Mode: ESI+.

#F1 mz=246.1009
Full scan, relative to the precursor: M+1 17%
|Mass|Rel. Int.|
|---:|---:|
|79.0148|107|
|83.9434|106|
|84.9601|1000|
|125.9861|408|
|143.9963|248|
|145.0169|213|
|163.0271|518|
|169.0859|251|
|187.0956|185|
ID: Likely calcium adduct ion: CaC9H20NO4+. RT = 1460 s Energy setting: 30.

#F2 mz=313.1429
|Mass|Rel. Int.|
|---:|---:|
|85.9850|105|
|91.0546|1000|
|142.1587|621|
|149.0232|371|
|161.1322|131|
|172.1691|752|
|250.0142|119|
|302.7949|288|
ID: Tentatively Benzyl butyl phthalate, CCCCOC(=O)c1ccccc1C(=O)OCc1ccccc1 or a related isomer (C19H20O4, [M+H]+). The spectrum may be mixed. RT = 1454 s Energy setting: 30.

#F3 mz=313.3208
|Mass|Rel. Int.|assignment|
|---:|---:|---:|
|57.0705|107|C4H9+|
|83.0858|121|C6H11+|
|91.0545|1000|C7H7+|
|136.0411|85||
|142.1589|578|C9H20N+|
|146.1481|93||
|149.0230|345||
|172.1692|750|C10H22NO+|
|225.8336|94||
|302.7915|282||
|313.3203|688|C19H41N2O+ precursor|
ID: C19H41N2O+; most likely C19H40N2O as [M+H]+. No structure assigned. Class: Carboxylic acids and derivatives. The spectrum may be mixed. RT = 1462 s Energy setting: 30.

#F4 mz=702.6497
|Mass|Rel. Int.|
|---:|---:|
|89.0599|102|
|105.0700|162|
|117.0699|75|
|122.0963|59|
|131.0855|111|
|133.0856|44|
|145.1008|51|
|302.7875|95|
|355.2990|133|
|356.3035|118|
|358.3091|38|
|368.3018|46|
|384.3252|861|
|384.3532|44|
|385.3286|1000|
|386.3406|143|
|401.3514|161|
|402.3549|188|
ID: No confident match or formula. The spectrum may be mixed. RT = 1460 s Energy setting: 30.

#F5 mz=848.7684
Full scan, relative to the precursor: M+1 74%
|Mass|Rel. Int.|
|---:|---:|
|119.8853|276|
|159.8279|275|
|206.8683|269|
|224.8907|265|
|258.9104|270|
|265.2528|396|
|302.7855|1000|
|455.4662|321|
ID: Best ion formula, uncertain: C53H102NO6+. Much of the strong signal is not assigned to this ion. RT = 1461 s Energy setting: 30.

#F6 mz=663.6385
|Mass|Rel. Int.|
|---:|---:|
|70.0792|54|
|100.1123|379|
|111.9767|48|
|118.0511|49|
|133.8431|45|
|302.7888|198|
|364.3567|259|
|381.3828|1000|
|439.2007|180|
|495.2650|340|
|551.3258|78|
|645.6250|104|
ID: The ion is C42H83N2O3+. Another ion of the same compound would help confirm this. The spectrum may be mixed. RT = 1454 s Energy setting: 30.

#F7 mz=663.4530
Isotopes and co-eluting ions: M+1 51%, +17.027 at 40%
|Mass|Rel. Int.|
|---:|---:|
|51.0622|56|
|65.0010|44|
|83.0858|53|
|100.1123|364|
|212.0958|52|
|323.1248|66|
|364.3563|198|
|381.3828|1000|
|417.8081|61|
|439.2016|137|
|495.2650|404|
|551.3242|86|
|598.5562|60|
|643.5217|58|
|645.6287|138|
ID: No annotation. RT = 1457 s Energy setting: 30.

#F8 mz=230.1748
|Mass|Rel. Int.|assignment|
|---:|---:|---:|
|72.9229|247||
|74.0143|207||
|105.0035|291||
|147.0498|848||
|165.0605|381||
|170.1171|659|C9H16NO2+|
|177.0903|339||
|177.1269|276|C12H17O+|
|195.1376|1000|C12H19O2+|
ID: Best ion formula, uncertain: C12H24NO3+. The spectrum may be mixed. RT = 1453 s Energy setting: 30.

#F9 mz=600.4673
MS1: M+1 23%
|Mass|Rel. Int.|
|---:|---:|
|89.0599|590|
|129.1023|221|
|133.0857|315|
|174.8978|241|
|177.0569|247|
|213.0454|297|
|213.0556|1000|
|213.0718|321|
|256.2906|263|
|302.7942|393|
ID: The ion is C30H66NO10+. RT = 1454 s Energy setting: 30.

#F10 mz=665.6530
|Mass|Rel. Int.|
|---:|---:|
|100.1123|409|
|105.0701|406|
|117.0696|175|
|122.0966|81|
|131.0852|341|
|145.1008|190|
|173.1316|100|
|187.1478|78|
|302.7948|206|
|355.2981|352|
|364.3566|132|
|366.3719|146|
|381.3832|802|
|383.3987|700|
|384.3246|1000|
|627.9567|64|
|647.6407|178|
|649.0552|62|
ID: C42H85N2O3+; most likely C42H84N2O3 as [M+H]+. No structure assigned. The spectrum may be mixed. RT = 1454 s Energy setting: 30.

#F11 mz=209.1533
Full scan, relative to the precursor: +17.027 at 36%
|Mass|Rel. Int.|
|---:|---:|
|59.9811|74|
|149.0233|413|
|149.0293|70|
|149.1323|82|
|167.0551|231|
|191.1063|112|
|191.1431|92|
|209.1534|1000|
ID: Best ion formula, uncertain: C13H21O2+. The call may need more than this one scan. RT = 1459 s Energy setting: 30.

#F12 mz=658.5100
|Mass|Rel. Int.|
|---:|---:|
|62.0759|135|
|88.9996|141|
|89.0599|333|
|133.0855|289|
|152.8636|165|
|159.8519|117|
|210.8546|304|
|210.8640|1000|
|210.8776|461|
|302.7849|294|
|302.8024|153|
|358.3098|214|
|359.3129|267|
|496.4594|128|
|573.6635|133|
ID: Not annotated. The spectrum may be mixed. RT = 1456 s Energy setting: 30.

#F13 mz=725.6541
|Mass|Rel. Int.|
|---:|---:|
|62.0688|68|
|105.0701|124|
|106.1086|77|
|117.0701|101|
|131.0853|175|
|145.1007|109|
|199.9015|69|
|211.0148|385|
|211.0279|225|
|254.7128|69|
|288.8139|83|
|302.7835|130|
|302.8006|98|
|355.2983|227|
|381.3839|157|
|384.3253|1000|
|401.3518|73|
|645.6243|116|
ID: Unassigned. The spectrum may be mixed. RT = 1458 s Energy setting: 30.

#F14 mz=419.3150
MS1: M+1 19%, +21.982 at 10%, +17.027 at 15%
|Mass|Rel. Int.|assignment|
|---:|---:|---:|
|57.0705|453|C4H9+|
|71.0860|961|C5H11+|
|77.0773|100||
|85.1015|484|C6H13+|
|91.0195|105||
|124.8528|93||
|149.0231|1000|C8H5O3+|
|206.7757|94||
|302.7885|459||
ID: C26H43O4+; most likely C26H42O4 as [M+H]+. No structure assigned. Class: Benzene and substituted derivatives. RT = 1461 s Energy setting: 30.
Structure candidates for C26H42O4 [M+H]+, most likely first: Diisononyl phthalate, CC(C)CCCCCCOC(=O)c1ccccc1C(=O)OCCCCCCC(C)C 30% | Bis(3,5,5-trimethylhexyl) phthalate, CC(CCOC(=O)c1ccccc1C(=O)OCCC(C)CC(C)(C)C)CC(C)(C)C 5% | bis(2,4-dimethylheptyl) benzene-1,2-dicarboxylate, CCCC(C)CC(C)COC(=O)c1ccccc1C(=O)OCC(C)CC(C)CCC 3% | none of these 62%

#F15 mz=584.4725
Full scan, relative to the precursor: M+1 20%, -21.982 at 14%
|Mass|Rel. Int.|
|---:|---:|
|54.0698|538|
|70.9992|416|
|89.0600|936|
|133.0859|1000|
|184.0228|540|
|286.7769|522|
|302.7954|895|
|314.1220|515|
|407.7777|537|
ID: Best ion formula, uncertain: C30H66NO9+. RT = 1457 s Energy setting: 30.

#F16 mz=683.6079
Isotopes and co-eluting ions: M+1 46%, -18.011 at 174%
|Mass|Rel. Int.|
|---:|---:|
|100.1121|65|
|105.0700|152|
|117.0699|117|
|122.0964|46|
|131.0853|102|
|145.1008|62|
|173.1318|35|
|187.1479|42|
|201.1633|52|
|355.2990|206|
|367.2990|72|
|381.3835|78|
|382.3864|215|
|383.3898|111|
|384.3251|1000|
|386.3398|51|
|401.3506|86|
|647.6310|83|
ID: Unknown. RT = 1462 s Energy setting: 30.

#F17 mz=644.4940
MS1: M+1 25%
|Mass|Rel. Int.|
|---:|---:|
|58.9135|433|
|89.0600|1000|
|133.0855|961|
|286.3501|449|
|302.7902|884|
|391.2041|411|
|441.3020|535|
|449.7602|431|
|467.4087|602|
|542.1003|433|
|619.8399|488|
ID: Best ion formula, uncertain: C32H70NO11+. RT = 1458 s Energy setting: 30.

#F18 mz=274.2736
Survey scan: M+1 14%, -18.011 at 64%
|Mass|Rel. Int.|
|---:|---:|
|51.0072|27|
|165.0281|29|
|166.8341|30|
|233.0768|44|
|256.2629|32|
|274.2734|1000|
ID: Best ion formula, uncertain: C16H36NO2+. RT = 1458 s Energy setting: 30.

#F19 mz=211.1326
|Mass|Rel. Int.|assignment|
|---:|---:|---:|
|89.0598|30||
|91.0543|99|C7H7+|
|95.0858|51|C7H11+|
|105.0337|439|C7H5O+|
|109.1013|31||
|123.0802|208|C8H11O+|
|128.0190|33||
|149.0595|1000|C9H9O2+|
|151.0749|115|C9H11O2+|
|151.1117|57|C10H15O+|
|153.0910|196|C9H13O2+|
|158.9022|28||
|164.7969|31||
|165.1267|41||
|168.8815|32||
|170.1536|31||
|193.1225|34||
|211.1326|409|C12H19O3+ precursor|
ID: C12H19O3+; most likely C12H18O3 as [M+H]+. No structure assigned. The spectrum may be mixed. RT = 1455 s Energy setting: 30.

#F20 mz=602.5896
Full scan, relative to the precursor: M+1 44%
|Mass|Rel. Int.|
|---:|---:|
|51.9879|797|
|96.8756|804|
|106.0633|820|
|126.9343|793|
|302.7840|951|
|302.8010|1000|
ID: Likely inorganic or metal-containing ion. RT = 1460 s Energy setting: 30.

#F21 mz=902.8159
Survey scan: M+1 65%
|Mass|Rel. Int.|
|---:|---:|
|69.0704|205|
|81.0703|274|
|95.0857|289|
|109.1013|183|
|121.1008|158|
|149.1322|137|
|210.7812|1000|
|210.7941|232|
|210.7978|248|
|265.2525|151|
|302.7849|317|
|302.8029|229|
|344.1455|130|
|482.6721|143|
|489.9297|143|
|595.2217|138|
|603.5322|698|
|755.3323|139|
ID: Best ion formula, uncertain: C57H108NO6+. Much of the strong signal is not assigned to this ion. RT = 1457 s Energy setting: 30.

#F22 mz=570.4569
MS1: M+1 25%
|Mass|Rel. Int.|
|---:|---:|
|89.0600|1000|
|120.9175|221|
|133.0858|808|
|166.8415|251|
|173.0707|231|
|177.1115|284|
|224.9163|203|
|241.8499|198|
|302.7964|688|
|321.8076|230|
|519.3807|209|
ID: Best ion formula, uncertain: C29H64NO9+. The call may need more than this one scan. Much of the strong signal is not assigned to this ion. RT = 1456 s Energy setting: 30.

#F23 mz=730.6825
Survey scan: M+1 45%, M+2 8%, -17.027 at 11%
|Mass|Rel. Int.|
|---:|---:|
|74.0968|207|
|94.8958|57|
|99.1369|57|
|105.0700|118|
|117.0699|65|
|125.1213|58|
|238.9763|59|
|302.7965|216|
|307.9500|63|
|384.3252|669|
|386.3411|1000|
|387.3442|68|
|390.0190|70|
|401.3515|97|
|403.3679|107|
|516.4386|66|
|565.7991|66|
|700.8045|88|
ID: Formula candidates: C44H93NO4P+ 0.29. RT = 1459 s Energy setting: 30.

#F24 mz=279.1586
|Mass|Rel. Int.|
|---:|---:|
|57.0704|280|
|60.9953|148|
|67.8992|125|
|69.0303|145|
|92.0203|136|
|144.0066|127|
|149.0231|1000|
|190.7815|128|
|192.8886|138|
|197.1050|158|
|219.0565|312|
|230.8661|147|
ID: Best ion formula, uncertain: C16H23O4+. The spectrum may be mixed. RT = 1461 s Energy setting: 30.

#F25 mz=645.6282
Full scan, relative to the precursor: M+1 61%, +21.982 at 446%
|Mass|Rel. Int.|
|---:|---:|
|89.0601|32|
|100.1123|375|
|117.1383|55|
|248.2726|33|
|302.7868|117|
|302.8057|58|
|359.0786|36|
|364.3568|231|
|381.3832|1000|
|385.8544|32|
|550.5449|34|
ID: The ion is C42H81N2O2+. RT = 1455 s Energy setting: 30.

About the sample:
Instrument: Thermo Q Exactive HF-X Orbitrap
Method: data-dependent MS2, positive mode
Run type: pooled QC
This injection: material: Hep3B Cells; chromatography: Reversed phase; Thermo Accucore C30 (150 x 2.1mm,2.6um)
Study: Hep3B PNPLA3 wild type and PNPLA3(I148M) lipidomics
